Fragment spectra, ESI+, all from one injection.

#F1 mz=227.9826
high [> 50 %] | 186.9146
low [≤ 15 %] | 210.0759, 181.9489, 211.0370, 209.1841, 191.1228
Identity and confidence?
Reads as inorganic or metal-containing ion. Elutes at 13.7 min. CE 35.

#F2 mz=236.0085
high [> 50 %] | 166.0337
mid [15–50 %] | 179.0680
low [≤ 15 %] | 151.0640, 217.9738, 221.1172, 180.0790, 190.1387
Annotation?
Best ion formula, uncertain: C3H12NO7P2+. Much of the strong signal is not assigned to this ion. The spectrum may be mixed. Elutes at 13.8 min. CE 35.

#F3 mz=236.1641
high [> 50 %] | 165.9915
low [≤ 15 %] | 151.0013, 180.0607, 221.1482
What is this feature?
Best ion formula, uncertain: C14H22NO2+. Much of the strong signal is not assigned to this ion. Elutes at 13.3 min. CE 35.

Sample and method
Acquired on: LTQ-FT (Thermo Fisher Scientific)
Run details: blank injection
Data set: LC-MS analysis of parsley
